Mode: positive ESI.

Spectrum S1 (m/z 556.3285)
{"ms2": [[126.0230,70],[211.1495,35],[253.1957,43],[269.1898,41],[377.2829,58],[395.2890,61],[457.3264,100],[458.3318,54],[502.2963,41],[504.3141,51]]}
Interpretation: C29H50NO7S+; most likely C29H49NO7S as [M+H]+. No structure assigned. Confidence 0.78. Retention 2.4 min.
Peaks: m/z 126.0230 C2H8NO3S+ | m/z 211.1495 C16H19+ | m/z 253.1957 C19H25+ | m/z 269.1898 C19H25O+ | m/z 377.2829 C27H37O+ | m/z 458.3318 C25H48NO4S+ (loss of C4H2O3)

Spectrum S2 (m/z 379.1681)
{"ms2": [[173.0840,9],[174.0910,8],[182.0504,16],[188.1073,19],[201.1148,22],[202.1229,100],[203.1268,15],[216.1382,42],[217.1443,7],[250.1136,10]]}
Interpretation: Tentative composition C19H27N2O4S+. This scan alone may not settle the call. Confidence 0.72. Retention 2.4 min.
Peaks: m/z 174.0910 C11H12NO+ | m/z 182.0504 C8H10N2OS+• | m/z 188.1073 C12H14NO+ | m/z 201.1148 C13H15NO+• | m/z 202.1229 C13H16NO+ | m/z 216.1382 C14H18NO+

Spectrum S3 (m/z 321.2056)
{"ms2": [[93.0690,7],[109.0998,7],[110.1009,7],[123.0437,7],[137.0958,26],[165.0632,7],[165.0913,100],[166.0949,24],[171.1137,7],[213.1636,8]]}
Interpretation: [M+H]+ of C19H28O4; best candidate, uncertain: 5'-Carboxy-alpha-chromanol, Cc1c(C)c2c(c(C)c1O)CCC(C)(CCCC(C)C(=O)O)O2. Confidence 0.56. Retention 2.4 min.
Peaks: m/z 93.0690 C7H9+ | m/z 123.0437 C7H7O2+ | m/z 137.0958 C9H13O+ | m/z 165.0913 C10H13O2+ | m/z 213.1636 C16H21+
Possible structures for C19H28O4 [M+H]+ (probability): 5'-Carboxy-alpha-chromanol, Cc1c(C)c2c(c(C)c1O)CCC(C)(CCCC(C)C(=O)O)O2, p=0.56 | Cc1c(C)c2c(c(C)c1O)CCC(C)(CCC(=O)OC(C)C)O2, p=0.12 | not listed, p=0.32

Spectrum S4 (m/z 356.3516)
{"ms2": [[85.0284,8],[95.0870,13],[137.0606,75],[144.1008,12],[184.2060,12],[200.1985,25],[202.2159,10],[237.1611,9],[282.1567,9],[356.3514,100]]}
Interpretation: Tentative composition C22H46NO2+. Retention 2.4 min.

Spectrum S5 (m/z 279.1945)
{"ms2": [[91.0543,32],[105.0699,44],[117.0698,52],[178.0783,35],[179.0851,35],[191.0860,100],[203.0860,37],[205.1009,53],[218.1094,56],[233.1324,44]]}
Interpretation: Small ions: 117.0698 C9H9+, 105.0699 C8H9+, 91.0543 C7H7+. Retention 2.4 min.

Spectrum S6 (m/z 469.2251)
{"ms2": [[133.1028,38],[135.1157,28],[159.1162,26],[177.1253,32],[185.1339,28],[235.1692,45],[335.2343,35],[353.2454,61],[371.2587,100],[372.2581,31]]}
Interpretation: Tentative composition C24H37O7S+. Confidence 0.54. Retention 2.5 min.
Peaks: m/z 159.1162 C12H15+ | m/z 185.1339 C14H17+ | m/z 235.1692 C15H23O2+ | m/z 371.2587 C24H35O3+ (loss of H2O4S)

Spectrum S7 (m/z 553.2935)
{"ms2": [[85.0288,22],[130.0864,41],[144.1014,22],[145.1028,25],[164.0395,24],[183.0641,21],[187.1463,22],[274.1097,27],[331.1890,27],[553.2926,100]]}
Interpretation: Small ions: 85.0288 C4H5O2+. Retention 2.5 min.

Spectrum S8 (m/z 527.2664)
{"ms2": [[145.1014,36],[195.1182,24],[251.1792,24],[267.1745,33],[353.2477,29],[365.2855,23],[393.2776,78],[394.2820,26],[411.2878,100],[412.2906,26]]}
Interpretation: C27H43O8S+; most likely C27H42O8S as [M+H]+. No structure assigned. Likely class: Steroids and steroid derivatives. Confidence 0.73. Retention 2.5 min.
Peaks: m/z 145.1014 C11H13+ | m/z 195.1182 C15H15+ | m/z 251.1792 C19H23+ | m/z 267.1745 C19H23O+ | m/z 353.2477 C24H33O2+

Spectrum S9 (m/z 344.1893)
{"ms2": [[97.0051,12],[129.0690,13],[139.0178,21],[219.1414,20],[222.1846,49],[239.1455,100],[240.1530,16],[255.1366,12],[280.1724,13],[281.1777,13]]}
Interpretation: Tentative composition C17H30NO4S+. This scan alone may not settle the call. Confidence 0.70. Retention 2.6 min.
Peaks: m/z 129.0690 C10H9+ | m/z 219.1414 C11H23O2S+ | m/z 222.1846 C14H24NO+ | m/z 239.1455 C14H23OS+ | m/z 280.1724 C16H26NOS+ (loss of CH2O2 + H2O)

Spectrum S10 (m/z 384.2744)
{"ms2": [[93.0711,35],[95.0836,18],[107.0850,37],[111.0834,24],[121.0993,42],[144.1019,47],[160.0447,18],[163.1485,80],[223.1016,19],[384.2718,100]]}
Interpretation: Tentative composition C21H38NO5+. Retention 2.6 min.

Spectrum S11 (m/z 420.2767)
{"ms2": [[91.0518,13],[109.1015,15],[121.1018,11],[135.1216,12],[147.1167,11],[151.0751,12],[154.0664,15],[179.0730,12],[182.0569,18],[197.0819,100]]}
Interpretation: Small ions: 154.0664 C11H8N+, 147.1167 C11H15+, 121.1018 C9H13+, 109.1015 C8H13+. Retention 2.6 min.

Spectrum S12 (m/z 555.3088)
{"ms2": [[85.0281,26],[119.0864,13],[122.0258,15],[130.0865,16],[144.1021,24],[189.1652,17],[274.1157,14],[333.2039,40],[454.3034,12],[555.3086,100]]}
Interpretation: Tentative composition C28H47N2O7S+. This scan alone may not settle the call. Confidence 0.78. Retention 2.6 min.
Peaks: m/z 85.0281 C4H5O2+ | m/z 119.0864 C9H11+ | m/z 130.0865 C6H12NO2+ | m/z 144.1021 C7H14NO2+ | m/z 189.1652 C14H21+ | m/z 274.1157 C11H18N2O6+• | m/z 454.3034 C24H42N2O6+• | m/z 555.3086 C28H47N2O7S+ precursor

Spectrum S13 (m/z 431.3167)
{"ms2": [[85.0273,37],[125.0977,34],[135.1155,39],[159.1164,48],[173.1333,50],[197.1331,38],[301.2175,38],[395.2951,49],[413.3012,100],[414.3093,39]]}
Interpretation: Composition C27H43O4+; not identified further. Retention 2.6 min.

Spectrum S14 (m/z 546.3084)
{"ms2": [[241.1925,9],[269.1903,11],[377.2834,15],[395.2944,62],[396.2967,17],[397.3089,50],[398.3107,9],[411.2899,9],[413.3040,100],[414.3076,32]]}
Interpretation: Composition C27H48NO8S+; not identified further. This ion alone may not settle the call. Much of the strong signal is not assigned to this ion. Retention 2.6 min.

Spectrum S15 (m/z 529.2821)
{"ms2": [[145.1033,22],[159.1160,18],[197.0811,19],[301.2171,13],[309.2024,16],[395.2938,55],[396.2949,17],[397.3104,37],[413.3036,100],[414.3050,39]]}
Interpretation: Composition C27H45O8S+; not identified further. Much of the strong signal is not assigned to this ion. Retention 2.6 min.

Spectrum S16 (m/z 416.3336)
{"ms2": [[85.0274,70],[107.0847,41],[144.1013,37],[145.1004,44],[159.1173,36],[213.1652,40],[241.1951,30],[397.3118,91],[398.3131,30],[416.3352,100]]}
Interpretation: Tentative composition C23H46NO5+. The call may need more than this one scan. Confidence 0.53. Retention 2.7 min.
Peaks: m/z 85.0274 C4H5O2+ | m/z 107.0847 C8H11+ | m/z 145.1004 C11H13+ | m/z 159.1173 C12H15+ | m/z 213.1652 C16H21+ | m/z 416.3352 C23H46NO5+ precursor

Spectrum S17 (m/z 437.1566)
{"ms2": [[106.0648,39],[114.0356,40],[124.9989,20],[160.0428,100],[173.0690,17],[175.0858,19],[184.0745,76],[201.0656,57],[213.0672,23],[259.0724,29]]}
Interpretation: Small ions: 106.0648 C7H8N+. Retention 2.7 min.

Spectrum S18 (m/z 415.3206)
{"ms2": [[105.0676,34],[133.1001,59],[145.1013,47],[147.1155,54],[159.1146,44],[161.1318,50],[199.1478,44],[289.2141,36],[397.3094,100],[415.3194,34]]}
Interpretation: C27H43O3+; most likely C27H46O5 as [M+H-2H2O]+. No structure assigned. Retention 2.7 min.

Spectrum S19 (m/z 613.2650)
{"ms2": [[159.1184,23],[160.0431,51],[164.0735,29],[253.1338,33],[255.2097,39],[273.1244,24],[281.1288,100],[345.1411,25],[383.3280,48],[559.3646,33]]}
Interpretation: Unknown. Retention 2.7 min.

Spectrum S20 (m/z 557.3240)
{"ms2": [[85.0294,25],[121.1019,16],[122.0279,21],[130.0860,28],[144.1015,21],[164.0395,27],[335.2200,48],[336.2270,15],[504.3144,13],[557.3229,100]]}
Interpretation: Small ions: 121.1019 C9H13+, 85.0294 C4H5O2+. Retention 2.8 min.

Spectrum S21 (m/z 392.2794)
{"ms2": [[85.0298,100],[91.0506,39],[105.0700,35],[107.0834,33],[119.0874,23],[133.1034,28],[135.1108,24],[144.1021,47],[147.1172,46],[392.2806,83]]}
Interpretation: Composition C23H38NO4+; not identified further. Retention 2.8 min.

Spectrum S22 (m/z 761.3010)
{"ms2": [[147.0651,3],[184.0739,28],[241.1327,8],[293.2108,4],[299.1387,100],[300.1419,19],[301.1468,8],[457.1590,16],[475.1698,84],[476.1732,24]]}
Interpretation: [M+H]+ of C39H44N4O12; a weak lead is Bilirubin glucuronide, C=CC1=C(C)C(=Cc2[nH]c(Cc3[nH]c(C=C4NC(=O)C(C)=C4C=C)c(C)c3CCC(=O)O)c(CCC(=O)OC3OC(C(=O)O)C(O)C(O)C3O)c2C)NC1=O or something close to it. Likely class: Tetrapyrroles and derivatives. Confidence 0.52. Retention 2.9 min.
Peaks: m/z 241.1327 C15H17N2O+ | m/z 299.1387 C17H19N2O3+
Possible structures for C39H44N4O12 [M+H]+ (probability): Bilirubin glucuronide, C=CC1=C(C)C(=Cc2[nH]c(Cc3[nH]c(C=C4NC(=O)C(C)=C4C=C)c(C)c3CCC(=O)O)c(CCC(=O)OC3OC(C(=O)O)C(O)C(O)C3O)c2C)NC1=O, p=0.23 | mono(glucosyluronic acid)bilirubin, C=CC1=C(C)C(=Cc2[nH]c(Cc3[nH]c(C=C4NC(=O)C(C)=C4C=C)c(C)c3CCC(=O)OC3OC(C(=O)O)C(O)C(O)C3O)c(CCC(=O)O)c2C)NC1=O, p=0.21 | C=CC1=C(C)C(=Cc2[nH]c(Cc3[nH]c(C=C4NC(=O)C(C)=C4C=C)c(C)c3CCC(=O)O)c(CCC(=O)OC3C(O)C(O)OC(C(=O)O)C3O)c2C)NC1=O, p=0.03 | C=CC1=C(C)C(=Cc2[nH]c(Cc3[nH]c(C=C4NC(=O)C(C)=C4C=C)c(C)c3CCC(=O)O)c(CCC(=O)OC3C(O)OC(C(=O)O)C(O)C3O)c2C)NC1=O, p=0.03 | not listed, p=0.50

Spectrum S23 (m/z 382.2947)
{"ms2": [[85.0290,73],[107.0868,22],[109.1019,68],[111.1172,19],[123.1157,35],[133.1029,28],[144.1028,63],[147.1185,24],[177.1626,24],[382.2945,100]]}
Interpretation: Tentative composition C22H40NO4+. Confidence 0.82. Retention 2.9 min.
Peaks: m/z 85.0290 C4H5O2+ | m/z 109.1019 C8H13+ | m/z 111.1172 C8H15+ | m/z 144.1028 C7H14NO2+ | m/z 382.2945 C22H40NO4+ precursor

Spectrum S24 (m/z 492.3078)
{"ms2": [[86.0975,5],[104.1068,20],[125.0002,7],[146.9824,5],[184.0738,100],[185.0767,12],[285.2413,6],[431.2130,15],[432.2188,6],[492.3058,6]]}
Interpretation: A weak lead: LPC 16:2, C24H46NO7P, [M+H]+. Confidence 0.50. Retention 3.0 min.
Peaks: m/z 86.0975 C5H12N+ | m/z 104.1068 C5H14NO+ | m/z 125.0002 C2H6O4P+ | m/z 184.0738 C5H15NO4P+ | m/z 285.2413 C17H33O3+ | m/z 492.3058 C24H47NO7P+ precursor

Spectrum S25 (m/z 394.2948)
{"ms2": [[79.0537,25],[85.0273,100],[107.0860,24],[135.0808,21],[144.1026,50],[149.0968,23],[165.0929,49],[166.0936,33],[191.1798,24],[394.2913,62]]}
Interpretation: Small ions: 149.0968 C10H13O+, 144.1026 C7H14NO2+, 107.0860 C8H11+, 79.0537 C6H7+. Retention 3.1 min.

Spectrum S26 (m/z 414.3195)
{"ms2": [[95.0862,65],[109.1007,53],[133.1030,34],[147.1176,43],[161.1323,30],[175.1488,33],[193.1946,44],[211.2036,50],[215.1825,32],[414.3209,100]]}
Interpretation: Tentative composition C23H44NO5+. Confidence 0.53. Retention 3.1 min.
Peaks: m/z 95.0862 C7H11+ | m/z 109.1007 C8H13+ | m/z 147.1176 C11H15+ | m/z 161.1323 C12H17+ | m/z 175.1488 C13H19+ | m/z 193.1946 C14H25+ | m/z 414.3209 C23H44NO5+ precursor

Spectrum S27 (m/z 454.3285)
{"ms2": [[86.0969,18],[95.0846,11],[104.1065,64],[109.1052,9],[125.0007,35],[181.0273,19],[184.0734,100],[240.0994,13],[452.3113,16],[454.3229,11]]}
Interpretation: Likely the lipid LPC O-14:0 (C22H48NO6P, [M+H]+). Confidence 0.72. Retention 3.2 min.
Peaks: m/z 86.0969 C5H12N+ | m/z 95.0846 C7H11+ | m/z 104.1065 C5H14NO+ | m/z 125.0007 C2H6O4P+ | m/z 184.0734 C5H15NO4P+ | m/z 240.0994 C8H19NO5P+

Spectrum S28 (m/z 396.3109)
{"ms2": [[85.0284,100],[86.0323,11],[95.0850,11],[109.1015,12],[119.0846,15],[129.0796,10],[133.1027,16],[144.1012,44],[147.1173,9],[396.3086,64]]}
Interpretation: C23H42NO4+; most likely C23H42NO4 as [M]+. No structure assigned. Likely class: Fatty Acyls. Confidence 0.90. Retention 3.2 min.
Peaks: m/z 85.0284 C4H5O2+ | m/z 95.0850 C7H11+ | m/z 109.1015 C8H13+ | m/z 119.0846 C9H11+ | m/z 144.1012 C7H14NO2+ | m/z 147.1173 C11H15+ | m/z 396.3086 C23H42NO4+ precursor

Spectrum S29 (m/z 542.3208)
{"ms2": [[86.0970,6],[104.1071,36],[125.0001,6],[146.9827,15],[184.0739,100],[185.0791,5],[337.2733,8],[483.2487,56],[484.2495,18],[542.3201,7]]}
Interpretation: Tentative composition C26H50NNaO7P+. Likely class: Glycerophospholipids. Confidence 0.87. Retention 3.4 min.
Peaks: m/z 86.0970 C5H12N+ | m/z 104.1071 C5H14NO+ | m/z 146.9827 C2H5NaO4P+ | m/z 483.2487 C23H41NaO7P+ (loss of C3H9N) | m/z 542.3201 C26H50NNaO7P+ precursor

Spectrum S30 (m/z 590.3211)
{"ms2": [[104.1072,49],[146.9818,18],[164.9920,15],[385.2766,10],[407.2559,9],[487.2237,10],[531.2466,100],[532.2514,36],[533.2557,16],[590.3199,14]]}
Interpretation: A weak lead: LPC 22:6, C30H50NO7P, [M+Na]+. Confidence 0.60. Retention 3.4 min.
Peaks: m/z 104.1072 C5H14NO+ | m/z 146.9818 C2H5NaO4P+ | m/z 164.9920 C2H7NaO5P+ | m/z 487.2237 C25H37NaO6P+ | m/z 531.2466 C27H41NaO7P+ (loss of C3H9N) | m/z 590.3199 C30H50NNaO7P+ precursor

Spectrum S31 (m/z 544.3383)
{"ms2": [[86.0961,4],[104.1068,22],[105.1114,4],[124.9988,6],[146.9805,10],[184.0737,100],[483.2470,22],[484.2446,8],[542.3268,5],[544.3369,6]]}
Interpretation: Likely the lipid LPC 20:4 (C28H50NO7P, [M+H]+). Confidence 0.71. Retention 3.4 min.
Peaks: m/z 86.0961 C5H12N+ | m/z 104.1068 C5H14NO+ | m/z 124.9988 C2H6O4P+ | m/z 184.0737 C5H15NO4P+ | m/z 544.3369 C28H51NO7P+ precursor

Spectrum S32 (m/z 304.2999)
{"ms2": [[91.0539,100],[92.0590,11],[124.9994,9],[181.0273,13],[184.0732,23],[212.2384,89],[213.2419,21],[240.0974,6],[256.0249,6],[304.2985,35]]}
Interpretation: [M]+ of C21H38N; a weak lead is Benzododecinium, CCCCCCCCCCCC[N+](C)(C)Cc1ccccc1 or something close to it. This scan alone may not settle the call. Confidence 0.54. Retention 3.5 min.
Peaks: m/z 91.0539 C7H7+ | m/z 212.2384 C14H30N+ (loss of C7H8) | m/z 304.2985 C21H38N+ precursor
Possible structures (probability): Benzododecinium, CCCCCCCCCCCC[N+](C)(C)Cc1ccccc1 as [M]+, p=0.54 | N-benzyltetradecan-1-amine, CCCCCCCCCCCCCCNCc1ccccc1 as [M+H]+, p=0.03 | not listed, p=0.43

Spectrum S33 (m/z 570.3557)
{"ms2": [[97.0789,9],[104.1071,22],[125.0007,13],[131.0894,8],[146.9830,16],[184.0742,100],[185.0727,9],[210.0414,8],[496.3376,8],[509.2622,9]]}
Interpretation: C30H53NO7P+; most likely C30H52NO7P as [M+H]+. No structure assigned. Likely class: Glycerophospholipids. Confidence 0.80. Retention 3.6 min.
Peaks: m/z 104.1071 C5H14NO+ | m/z 125.0007 C2H6O4P+ | m/z 184.0742 C5H15NO4P+

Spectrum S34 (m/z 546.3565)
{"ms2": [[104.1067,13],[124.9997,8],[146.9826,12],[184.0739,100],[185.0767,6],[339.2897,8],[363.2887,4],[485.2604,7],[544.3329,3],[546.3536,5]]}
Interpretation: Likely the lipid LPC 20:3 (C28H52NO7P, [M+H]+). Confidence 0.71. Retention 3.7 min.
Peaks: m/z 104.1067 C5H14NO+ | m/z 124.9997 C2H6O4P+ | m/z 184.0739 C5H15NO4P+ | m/z 339.2897 C21H39O3+ | m/z 363.2887 C23H39O3+ | m/z 546.3536 C28H53NO7P+ precursor

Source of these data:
Organism: Mus musculus
MS platform: impact
Study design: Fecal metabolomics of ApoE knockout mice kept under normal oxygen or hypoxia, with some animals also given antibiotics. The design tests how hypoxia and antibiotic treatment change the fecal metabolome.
Material: feces
Genotype: ApoE knockout
Study: ApoE-Knockout Mice Hypoxia Antibiotics
Repository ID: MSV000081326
